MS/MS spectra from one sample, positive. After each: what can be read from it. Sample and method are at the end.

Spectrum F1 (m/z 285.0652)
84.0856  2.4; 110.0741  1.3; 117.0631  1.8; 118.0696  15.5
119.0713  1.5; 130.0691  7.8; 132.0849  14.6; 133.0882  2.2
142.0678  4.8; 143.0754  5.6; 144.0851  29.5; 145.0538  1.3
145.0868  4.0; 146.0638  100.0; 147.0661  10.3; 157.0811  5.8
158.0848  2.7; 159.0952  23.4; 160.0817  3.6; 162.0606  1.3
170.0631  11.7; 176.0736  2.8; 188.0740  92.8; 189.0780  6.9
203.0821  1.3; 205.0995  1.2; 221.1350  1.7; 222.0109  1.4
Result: Best ion formula, uncertain: C11H14N2O5P+. Much of the strong signal is not assigned to this ion. Retention time: 1.3 min.

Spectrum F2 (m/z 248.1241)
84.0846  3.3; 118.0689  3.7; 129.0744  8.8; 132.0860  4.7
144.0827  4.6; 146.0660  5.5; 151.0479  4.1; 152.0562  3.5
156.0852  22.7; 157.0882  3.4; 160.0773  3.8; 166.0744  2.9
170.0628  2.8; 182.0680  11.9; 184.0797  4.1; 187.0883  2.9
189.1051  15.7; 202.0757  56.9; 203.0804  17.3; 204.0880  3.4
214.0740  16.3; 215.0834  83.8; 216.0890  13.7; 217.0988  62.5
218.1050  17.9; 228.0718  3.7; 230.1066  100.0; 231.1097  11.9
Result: Reads as metal adduct ion. Confidence 0.51. Retention time: 2.5 min.

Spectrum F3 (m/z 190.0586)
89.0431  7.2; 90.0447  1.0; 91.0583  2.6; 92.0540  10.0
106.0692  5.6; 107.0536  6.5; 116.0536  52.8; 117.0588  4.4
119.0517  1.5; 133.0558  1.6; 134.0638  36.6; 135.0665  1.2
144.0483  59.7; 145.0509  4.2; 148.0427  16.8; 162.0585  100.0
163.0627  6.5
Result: Reads as aluminium adduct ion (AlC10H11O2+). Confidence 0.58. Retention time: 2.7 min.

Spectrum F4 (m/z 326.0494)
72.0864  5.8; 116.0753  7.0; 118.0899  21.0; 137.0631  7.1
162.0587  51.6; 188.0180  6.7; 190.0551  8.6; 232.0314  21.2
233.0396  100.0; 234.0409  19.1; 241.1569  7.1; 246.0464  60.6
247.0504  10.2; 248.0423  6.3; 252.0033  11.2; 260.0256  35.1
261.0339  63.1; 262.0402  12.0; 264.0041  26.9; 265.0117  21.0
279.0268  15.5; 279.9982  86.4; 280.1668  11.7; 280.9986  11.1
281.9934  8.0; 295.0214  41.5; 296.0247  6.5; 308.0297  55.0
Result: Ranked ion formulas (unconfirmed): C17H10ClFN3O+ 0.13. Retention time: 2.7 min.

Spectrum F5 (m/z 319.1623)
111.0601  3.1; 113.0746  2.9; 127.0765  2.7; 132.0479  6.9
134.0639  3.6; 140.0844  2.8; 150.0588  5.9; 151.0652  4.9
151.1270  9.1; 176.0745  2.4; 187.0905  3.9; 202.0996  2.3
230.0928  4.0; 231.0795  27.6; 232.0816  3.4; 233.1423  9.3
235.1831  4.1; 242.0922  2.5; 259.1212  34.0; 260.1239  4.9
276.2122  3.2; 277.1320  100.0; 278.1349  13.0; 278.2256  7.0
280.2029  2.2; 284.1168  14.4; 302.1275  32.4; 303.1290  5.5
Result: Reads as metal adduct ion. Confidence 0.55. Retention time: 2.9 min.

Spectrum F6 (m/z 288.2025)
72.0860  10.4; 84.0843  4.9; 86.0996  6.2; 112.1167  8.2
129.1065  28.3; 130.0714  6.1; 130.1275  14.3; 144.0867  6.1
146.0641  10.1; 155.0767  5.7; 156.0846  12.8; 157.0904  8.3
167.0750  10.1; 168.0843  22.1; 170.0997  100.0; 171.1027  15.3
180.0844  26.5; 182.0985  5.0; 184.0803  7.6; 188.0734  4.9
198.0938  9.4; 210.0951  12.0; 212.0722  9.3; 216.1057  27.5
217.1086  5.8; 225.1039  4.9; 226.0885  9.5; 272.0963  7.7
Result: Ranked ion formulas (unconfirmed): C15H30NO2S+ 0.10. Retention time: 3.0 min.

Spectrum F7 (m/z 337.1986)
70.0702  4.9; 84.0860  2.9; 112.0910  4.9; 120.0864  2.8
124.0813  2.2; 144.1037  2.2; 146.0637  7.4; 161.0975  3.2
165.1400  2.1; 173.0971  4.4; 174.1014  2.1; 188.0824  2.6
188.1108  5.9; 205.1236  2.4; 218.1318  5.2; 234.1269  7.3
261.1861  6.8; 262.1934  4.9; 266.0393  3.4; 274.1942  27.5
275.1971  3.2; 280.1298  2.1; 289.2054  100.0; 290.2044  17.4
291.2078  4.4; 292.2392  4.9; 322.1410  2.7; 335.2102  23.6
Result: Reads as calcium adduct ion (CaC14H35NO3S+). Confidence 0.59. Retention time: 3.1 min.

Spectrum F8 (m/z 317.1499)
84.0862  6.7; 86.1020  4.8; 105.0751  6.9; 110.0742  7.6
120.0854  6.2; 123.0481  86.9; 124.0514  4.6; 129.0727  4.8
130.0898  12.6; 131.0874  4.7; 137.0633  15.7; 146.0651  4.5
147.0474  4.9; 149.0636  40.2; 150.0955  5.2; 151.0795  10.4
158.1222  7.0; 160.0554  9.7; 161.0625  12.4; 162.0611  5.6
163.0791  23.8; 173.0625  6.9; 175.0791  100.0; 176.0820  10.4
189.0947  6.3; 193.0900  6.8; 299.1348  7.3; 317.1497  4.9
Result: Best ion formula, uncertain: C15H22N2NaO4+. Another ion of the same compound would help confirm this. Much of the strong signal is not assigned to this ion. Retention time: 3.2 min.

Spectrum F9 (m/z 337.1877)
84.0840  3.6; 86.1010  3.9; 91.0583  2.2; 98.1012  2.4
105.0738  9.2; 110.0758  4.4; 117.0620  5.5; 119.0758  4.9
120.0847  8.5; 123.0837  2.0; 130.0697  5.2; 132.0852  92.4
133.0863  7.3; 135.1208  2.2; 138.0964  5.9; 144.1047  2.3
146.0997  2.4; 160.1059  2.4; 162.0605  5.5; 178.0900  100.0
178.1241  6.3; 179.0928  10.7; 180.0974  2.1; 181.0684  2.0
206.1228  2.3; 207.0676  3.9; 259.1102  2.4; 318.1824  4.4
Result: Best ion formula, uncertain: C16H25N4O4+. A better scan would help confirm this. Much of the strong signal is not assigned to this ion. Retention time: 3.3 min.

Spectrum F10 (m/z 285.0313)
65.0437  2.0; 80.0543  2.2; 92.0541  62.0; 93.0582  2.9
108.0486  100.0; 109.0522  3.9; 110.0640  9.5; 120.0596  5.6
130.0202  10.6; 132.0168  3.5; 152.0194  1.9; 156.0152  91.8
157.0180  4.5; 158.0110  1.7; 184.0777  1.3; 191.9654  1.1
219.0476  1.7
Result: Ranked ion formulas (unconfirmed): C7H14N2O6PS+ 0.13. Retention time: 3.5 min.

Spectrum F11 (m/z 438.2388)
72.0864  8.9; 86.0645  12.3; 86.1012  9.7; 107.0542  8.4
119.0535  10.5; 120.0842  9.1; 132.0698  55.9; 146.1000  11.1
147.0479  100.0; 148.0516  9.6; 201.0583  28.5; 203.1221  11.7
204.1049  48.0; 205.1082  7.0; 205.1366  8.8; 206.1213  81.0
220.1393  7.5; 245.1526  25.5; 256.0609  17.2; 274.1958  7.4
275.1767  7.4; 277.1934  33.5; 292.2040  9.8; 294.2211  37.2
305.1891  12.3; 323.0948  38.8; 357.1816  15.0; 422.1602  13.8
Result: Best ion formula, uncertain: C25H32N3O4+. A better scan would help confirm this. Much of the strong signal is not assigned to this ion. Retention time: 3.5 min.

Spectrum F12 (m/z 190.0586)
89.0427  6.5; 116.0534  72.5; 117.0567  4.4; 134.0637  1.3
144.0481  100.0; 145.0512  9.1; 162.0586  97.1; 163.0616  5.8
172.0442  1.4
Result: Reads as aluminium adduct ion (AlC10H11O2+). Confidence 0.58. Retention time: 3.7 min.

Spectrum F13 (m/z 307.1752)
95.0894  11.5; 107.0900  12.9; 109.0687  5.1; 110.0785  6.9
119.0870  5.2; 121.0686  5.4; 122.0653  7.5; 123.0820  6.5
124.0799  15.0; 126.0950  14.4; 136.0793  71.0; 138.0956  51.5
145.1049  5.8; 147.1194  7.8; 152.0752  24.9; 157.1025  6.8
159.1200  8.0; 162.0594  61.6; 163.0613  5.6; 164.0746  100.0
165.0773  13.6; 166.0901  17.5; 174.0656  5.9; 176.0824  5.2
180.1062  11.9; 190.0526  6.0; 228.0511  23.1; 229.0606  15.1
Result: No confident match or formula. Retention time: 3.7 min.

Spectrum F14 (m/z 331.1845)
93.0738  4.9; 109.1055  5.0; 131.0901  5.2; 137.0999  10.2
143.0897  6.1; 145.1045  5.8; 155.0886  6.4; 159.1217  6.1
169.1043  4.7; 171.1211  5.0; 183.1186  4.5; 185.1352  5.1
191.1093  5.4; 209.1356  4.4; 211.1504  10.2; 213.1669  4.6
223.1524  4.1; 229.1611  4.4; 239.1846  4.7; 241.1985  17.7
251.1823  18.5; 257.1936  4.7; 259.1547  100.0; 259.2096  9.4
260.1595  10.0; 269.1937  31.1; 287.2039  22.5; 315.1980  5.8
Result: Ranked ion formulas (unconfirmed): C19H27N2OS+ 0.10. Retention time: 3.8 min.

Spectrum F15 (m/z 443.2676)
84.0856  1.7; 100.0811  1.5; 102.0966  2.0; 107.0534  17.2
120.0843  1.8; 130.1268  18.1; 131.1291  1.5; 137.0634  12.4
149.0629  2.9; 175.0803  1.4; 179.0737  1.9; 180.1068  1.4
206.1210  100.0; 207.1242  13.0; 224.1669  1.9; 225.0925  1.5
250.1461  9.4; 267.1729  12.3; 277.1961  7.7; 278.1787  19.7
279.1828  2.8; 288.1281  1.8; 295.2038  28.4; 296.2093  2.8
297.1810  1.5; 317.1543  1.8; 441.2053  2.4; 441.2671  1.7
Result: Ranked ion formulas (unconfirmed): C21H39N4O4S+ 0.10. Retention time: 3.9 min.

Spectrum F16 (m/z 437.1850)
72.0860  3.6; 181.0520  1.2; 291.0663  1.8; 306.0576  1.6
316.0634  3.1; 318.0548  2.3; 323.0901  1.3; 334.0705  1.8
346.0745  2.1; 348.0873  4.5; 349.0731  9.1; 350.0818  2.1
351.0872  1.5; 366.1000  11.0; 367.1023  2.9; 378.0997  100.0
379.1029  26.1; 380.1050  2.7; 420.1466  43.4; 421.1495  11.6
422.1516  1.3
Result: Ranked ion formulas (unconfirmed): C23H25N4O5+ 0.33. Retention time: 4.0 min.

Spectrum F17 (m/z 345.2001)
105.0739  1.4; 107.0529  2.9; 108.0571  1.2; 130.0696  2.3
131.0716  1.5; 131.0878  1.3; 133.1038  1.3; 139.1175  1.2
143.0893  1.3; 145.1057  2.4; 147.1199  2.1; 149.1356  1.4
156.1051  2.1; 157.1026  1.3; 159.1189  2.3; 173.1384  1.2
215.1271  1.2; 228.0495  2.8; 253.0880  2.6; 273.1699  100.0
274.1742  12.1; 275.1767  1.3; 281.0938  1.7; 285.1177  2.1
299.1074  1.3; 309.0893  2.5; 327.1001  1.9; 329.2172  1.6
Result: Ranked ion formulas (unconfirmed): C20H29N2OS+ 0.11. Retention time: 4.0 min.

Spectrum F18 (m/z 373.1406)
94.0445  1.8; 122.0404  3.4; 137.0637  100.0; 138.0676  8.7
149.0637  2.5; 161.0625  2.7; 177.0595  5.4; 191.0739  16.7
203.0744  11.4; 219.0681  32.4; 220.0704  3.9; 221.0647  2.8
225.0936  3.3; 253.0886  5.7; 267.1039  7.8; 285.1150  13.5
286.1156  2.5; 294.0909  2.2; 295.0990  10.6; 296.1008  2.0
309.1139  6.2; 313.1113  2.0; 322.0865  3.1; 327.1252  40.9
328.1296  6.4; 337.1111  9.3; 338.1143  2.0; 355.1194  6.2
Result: Reads as calcium adduct ion (CaC12H29O10+). Confidence 0.51. Retention time: 4.0 min.

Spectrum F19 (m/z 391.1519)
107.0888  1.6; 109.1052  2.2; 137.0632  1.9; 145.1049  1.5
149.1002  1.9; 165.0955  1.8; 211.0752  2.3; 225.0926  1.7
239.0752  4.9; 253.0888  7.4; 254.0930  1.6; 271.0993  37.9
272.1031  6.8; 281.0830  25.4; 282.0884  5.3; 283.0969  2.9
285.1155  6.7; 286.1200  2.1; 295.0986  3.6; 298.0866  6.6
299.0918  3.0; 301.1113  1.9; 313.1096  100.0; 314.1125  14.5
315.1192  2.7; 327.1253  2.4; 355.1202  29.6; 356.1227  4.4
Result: Reads as metal adduct ion. Confidence 0.56. Retention time: 4.1 min.

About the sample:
Organism or sample type: Mus musculus
Mass spectrometer: impact
Study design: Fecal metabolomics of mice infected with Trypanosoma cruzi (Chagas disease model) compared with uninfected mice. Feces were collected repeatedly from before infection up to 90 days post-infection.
Infection phase: post
Time: day 28 post-infection
Health: Chagas disease (infected)
Latitude and longitude as deposited: 32.84 N, 117.26 W
Treatment: Trypanosoma cruzi infection (CL+Luc)
Material: feces
Method: LC-MS C18 positive ESI, maXis Impact
Extract: 50% methanol
